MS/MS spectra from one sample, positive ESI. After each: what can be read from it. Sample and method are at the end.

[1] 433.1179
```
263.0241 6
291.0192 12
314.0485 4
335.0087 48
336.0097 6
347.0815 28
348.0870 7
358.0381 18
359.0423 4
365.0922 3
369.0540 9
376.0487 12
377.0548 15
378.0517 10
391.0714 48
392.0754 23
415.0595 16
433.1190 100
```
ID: Mass differences fit C3H6 to 391.0714, C4H8 to 377.0548. Tentative formulas, best first: C27H17N2O4+, score 0.35. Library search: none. RT = 281 s

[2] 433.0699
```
256.0427 7 <C14H10NO2S+>
284.0377 11 <C15H10NO3S+>
312.0325 10 <C16H10NO4S+>
314.0480 20 <C16H12NO4S+>
330.0431 8 <C16H12NO5S+>
358.0379 100 <C17H12NO6S+ (loss of C2H5NO2)>
359.0410 12
369.0538 53 <C18H13N2O5S+ (loss of CH2O2 + H2O)>
370.0568 7
376.0484 66 <C17H14NO7S+ (loss of C2H3NO)>
377.0515 8
378.0506 18
387.0645 18 <C18H15N2O6S+ (loss of CH2O2)>
392.0664 12 <C17H16N2O7S+•>
415.0592 90 <C19H15N2O7S+ (loss of H2O)>
415.1732 4
416.0624 12
433.0697 75 <C19H17N2O8S+ (precursor)>
```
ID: Likely formula C19H16N2O8S ([M+H]+, ion C19H17N2O8S+). This scan alone may not settle the call. Estimated probability 0.72. RT = 278 s

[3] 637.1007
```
213.0547 41 <C13H9O3+>
242.0574 20 <C14H10O4+•>
257.0446 27 <C14H9O5+>
269.0448 55 <C15H9O5+>
273.0218 20 <C14H9O4S+>
273.0764 21 <C15H13O5+>
275.0348 25
287.0568 49
291.0322 26 <C14H11O5S+>
301.0166 51 <C15H9O5S+>
305.0648 22 <C15H13O7+>
317.0667 25 <C16H13O7+>
319.0271 33 <C15H11O6S+>
357.0606 35 <C18H13O8+>
401.0322 20 <C19H13O8S+>
533.0905 42 <C28H21O9S+>
619.0898 100 <C31H23O12S+ (loss of H2O)>
620.0927 21
```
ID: Ion formula probably C31H25O13S+. Estimated probability 0.77. RT = 278 s

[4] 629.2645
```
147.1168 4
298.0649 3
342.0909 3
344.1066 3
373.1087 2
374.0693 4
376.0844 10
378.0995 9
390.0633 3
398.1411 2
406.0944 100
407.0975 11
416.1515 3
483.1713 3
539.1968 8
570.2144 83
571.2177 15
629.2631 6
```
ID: Tentative formulas, best first: C39H37N2O6+, score 0.08. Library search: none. RT = 285 s

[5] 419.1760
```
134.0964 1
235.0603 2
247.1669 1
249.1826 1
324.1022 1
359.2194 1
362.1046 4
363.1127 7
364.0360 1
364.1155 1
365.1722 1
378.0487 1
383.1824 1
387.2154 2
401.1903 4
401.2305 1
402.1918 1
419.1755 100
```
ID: Mass differences fit C4H8 to 363.1127. Low-mass fragments fit 134.0964 C9H12N+. No formula scored well. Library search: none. RT = 284 s

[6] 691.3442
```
177.0522 18 <C8H10NaO3+>
203.1043 16 <C11H16NaO2+>
357.1670 100 <C19H26NaO5+>
358.1704 12
```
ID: Likely formula C19H26O5 ([2M+Na]+, ion C38H52NaO10+). This ion alone may not settle the call. Estimated probability 0.87. RT = 287 s

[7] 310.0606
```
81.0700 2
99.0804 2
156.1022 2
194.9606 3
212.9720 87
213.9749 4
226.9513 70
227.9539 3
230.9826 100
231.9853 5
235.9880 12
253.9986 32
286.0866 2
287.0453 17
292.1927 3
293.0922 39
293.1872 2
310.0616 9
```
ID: Reads as inorganic or metal-containing ion. Estimated probability 0.80. RT = 283 s

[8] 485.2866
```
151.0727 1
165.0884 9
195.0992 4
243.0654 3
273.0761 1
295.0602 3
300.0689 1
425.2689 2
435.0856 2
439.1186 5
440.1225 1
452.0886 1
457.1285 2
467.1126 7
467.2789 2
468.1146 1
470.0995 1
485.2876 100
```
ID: Ion formula probably C27H42NaO6+. This scan alone may not settle the call. RT = 275 s

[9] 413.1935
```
151.0366 14 <C6H8NaO3+>
159.1169 2 <C12H15+>
177.0522 16 <C8H10NaO3+>
182.1178 3
188.0555 4
193.0474 2 <C8H10NaO4+>
196.0969 4
214.1074 5
225.1639 2 <C17H21+>
227.1795 3 <C17H23+>
241.1200 4 <C14H18NaO2+>
243.1742 3 <C17H23O+>
259.1305 24 <C14H20NaO3+>
260.1339 2
342.2065 3
371.2185 2
386.2326 2
413.1932 100 <C22H30NaO6+ (precursor)>
```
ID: Ion formula probably C22H30NaO6+. This scan alone may not settle the call. Estimated probability 0.90. RT = 282 s

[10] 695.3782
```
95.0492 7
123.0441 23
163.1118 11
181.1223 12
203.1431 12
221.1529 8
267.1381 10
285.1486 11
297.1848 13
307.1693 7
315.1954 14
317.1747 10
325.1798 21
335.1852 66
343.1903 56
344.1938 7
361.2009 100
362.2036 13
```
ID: Low-mass fragments fit 163.1118 C11H15O+, 123.0441 C7H7O2+, 95.0492 C6H7O+. No formula scored well. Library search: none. RT = 280 s

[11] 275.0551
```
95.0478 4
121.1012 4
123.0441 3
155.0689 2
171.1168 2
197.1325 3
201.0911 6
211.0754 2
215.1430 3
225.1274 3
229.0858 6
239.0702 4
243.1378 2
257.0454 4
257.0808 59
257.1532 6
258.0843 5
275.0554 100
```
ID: Ion formula probably C14H11O6+. RT = 287 s

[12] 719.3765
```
163.0367 2
177.0524 4
193.0476 3
203.1044 5 <C11H16NaO2+>
237.0800 2
245.1514 25 <C14H22NaO2+>
246.1549 2
247.1671 5 <C14H24NaO2+>
343.1516 19 <C18H24NaO5+>
344.1545 2
355.1516 5 <C19H24NaO5+>
377.1264 3
387.2143 19 <C21H32NaO5+>
388.2177 3
399.2146 100 <C22H32NaO5+>
400.2181 14
417.1581 1
523.0811 3
```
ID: Ion formula probably C40H56NaO10+. Estimated probability 0.51. RT = 276 s

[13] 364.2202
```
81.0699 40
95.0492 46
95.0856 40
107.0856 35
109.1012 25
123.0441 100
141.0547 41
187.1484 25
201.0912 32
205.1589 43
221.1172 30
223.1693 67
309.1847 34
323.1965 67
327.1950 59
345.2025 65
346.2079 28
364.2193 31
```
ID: Ion formula probably C21H31O5+. What was isolated is the M+1 isotope of that ion. Estimated probability 0.90. RT = 286 s

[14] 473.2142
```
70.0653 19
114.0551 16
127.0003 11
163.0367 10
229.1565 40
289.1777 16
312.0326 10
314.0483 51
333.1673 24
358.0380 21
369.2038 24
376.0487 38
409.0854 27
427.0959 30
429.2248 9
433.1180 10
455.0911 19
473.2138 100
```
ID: Mass differences fit CO2 to 429.2248. Low-mass fragments fit 114.0551 C5H8NO2+, 70.0653 C4H8N+. Possible markers: 70.0653 (proline immonium). No formula scored well. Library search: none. RT = 279 s

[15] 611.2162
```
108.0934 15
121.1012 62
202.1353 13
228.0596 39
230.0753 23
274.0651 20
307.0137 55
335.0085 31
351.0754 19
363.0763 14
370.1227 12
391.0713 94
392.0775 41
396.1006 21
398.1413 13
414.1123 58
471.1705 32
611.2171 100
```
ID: Low-mass fragments fit 121.1012 C9H13+. No formula scored well. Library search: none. RT = 280 s

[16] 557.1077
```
175.0389 7 <C10H7O3+>
203.0340 44 <C11H7O4+>
245.0445 100 <C13H9O5+>
246.0479 8
269.0809 7 <C16H13O4+>
312.0624 5
313.0688 5
339.0498 30 <C18H11O7+>
374.0728 5
377.0550 7
377.1264 6
392.0789 24
393.0818 7
397.1068 7 <C25H17O5+>
425.1021 11 <C26H17O6+>
469.0883 6
529.1133 14 <C29H21O10+ (loss of CO)>
557.1041 10 <C30H21O11+ (precursor)>
```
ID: Likely formula C30H20O11 ([M+H]+, ion C30H21O11+). Estimated probability 0.83. RT = 275 s

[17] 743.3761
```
163.0365 6 <C7H8NaO3+>
243.1356 16 <C14H20NaO2+>
244.1389 1
383.1827 100 <C21H28NaO5+>
384.1861 13
```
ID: Ion formula probably C42H56NaO10+. Class: Naphthopyrans. Estimated probability 0.87. RT = 280 s

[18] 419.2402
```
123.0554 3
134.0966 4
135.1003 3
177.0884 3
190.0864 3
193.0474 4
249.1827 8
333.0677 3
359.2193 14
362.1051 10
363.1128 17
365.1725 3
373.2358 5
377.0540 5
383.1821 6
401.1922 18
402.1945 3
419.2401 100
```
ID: Ion formula probably C22H36NaO6+. RT = 281 s

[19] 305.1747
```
58.0654 75
95.0492 51 <C6H7O+>
113.0598 81 <C6H9O2+>
123.0441 38 <C7H7O2+>
133.1013 47 <C10H13+>
134.0965 100
141.0548 21 <C7H9O3+>
145.1012 32 <C11H13+>
147.1169 35 <C11H15+>
197.1326 22 <C15H17+>
213.1271 18 <C15H17O+ (loss of C3H8O3)>
215.1432 63 <C15H19O+ (loss of C3H6O3)>
219.1134 30
227.1432 35 <C16H19O+ (loss of C2H6O3)>
237.1274 22 <C17H17O+ (loss of CH8O3)>
255.1380 49 <C17H19O2+ (loss of CH6O2)>
287.1643 91 <C18H23O3+ (loss of H2O)>
305.1753 64 <C18H25O4+ (precursor)>
```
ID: Composition C18H25O4+; not identified further. Estimated probability 0.95. RT = 277 s

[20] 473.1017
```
70.0653 40 <C4H8N+>
97.0649 11 <C6H9O+>
114.0551 31 <C5H8NO2+>
229.1564 20
312.0326 19 <C16H10NO4S+>
314.0483 100 <C16H12NO4S+>
315.0520 11
335.0085 13 <C14H9NO7S+•>
358.0379 47 <C17H12NO6S+>
369.2038 14
376.0486 77 <C17H14NO7S+ (loss of C5H7NO)>
377.0528 13
391.0714 18 <C18H17NO7S+•>
409.0853 58 <C21H17N2O5S+ (loss of CH2O2 + H2O)>
427.0958 58 <C21H19N2O6S+ (loss of CH2O2)>
433.1181 51
455.0909 39 <C22H19N2O7S+ (loss of H2O)>
473.1021 71 <C22H21N2O8S+ (precursor)>
```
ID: Likely formula C22H20N2O8S ([M+H]+, ion C22H21N2O8S+). Estimated probability 0.79. RT = 282 s

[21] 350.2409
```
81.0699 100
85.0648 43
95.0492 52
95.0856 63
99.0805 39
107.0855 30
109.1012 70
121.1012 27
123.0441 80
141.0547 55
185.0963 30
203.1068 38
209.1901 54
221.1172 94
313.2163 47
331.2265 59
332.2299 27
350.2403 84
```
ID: Composition C21H33O4+; not identified further. What was isolated is the M+1 isotope of that ion. Estimated probability 0.98. RT = 284 s

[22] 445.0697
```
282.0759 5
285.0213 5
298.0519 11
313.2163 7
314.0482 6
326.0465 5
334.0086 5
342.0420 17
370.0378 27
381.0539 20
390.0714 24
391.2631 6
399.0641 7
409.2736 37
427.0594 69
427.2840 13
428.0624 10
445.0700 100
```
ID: Ion formula probably C20H17N2O8S+. RT = 286 s

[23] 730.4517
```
95.0492 6 <C6H7O+>
121.1012 6 <C9H13+>
123.0441 13 <C7H7O2+>
155.0704 14 <C8H11O3+>
187.1483 11 <C14H19+>
189.1638 18 <C14H21+>
235.1328 8 <C14H19O3+>
257.1536 5 <C17H21O2+>
263.1643 6 <C16H23O3+>
293.1899 6 <C21H25O+>
311.2004 12 <C21H27O2+>
335.1852 37 <C19H27O5+>
343.2267 56 <C22H31O3+>
344.2300 9
361.2372 100 <C22H33O4+>
362.2407 14
379.2478 75 <C22H35O5+>
380.2513 11
```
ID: Likely formula C41H60O10 ([M+NH4]+, ion C41H64NO10+). Estimated probability 0.77. RT = 287 s

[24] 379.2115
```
95.0492 49 <C6H7O+>
95.0856 24 <C7H11+>
109.1012 25 <C8H13+>
121.1012 23 <C9H13+>
123.0441 100 <C7H7O2+>
145.1013 32 <C11H13+>
147.1169 33 <C11H15+>
155.0705 23 <C8H11O3+>
175.1120 23 <C12H15O+>
201.0911 25 <C13H13O2+>
203.1071 25 <C13H15O2+>
203.1433 45 <C14H19O+>
235.1328 41 <C14H19O3+>
297.1847 33 <C20H25O2+ (loss of CH6O4)>
325.1801 53 <C21H25O3+ (loss of 3 H2O)>
343.1898 70 <C21H27O4+ (loss of 2 H2O)>
343.2271 23
361.2000 35 <C21H29O5+ (loss of H2O)>
```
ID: Ion formula probably C21H31O6+. This scan alone may not settle the call. Estimated probability 0.83. RT = 276 s

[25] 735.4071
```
177.0522 3
247.1669 33 <C14H24NaO2+>
248.1702 3
357.1670 4
401.2296 100 <C22H34NaO5+>
402.2330 14
```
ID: Likely formula C41H60O10 ([M+Na]+, ion C41H60NaO10+). This ion alone may not settle the call. Estimated probability 0.72. RT = 286 s

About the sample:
Species: Alternaria
Acquired on: Q Exactive
Time: 3 weeks
Extract: ethyl acetate
Material: fungal culture extract
Method: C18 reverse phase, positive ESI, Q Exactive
Data set: Chemical and Genetic Fungal Diversity
Tags: LCMS, ALTERNARIA
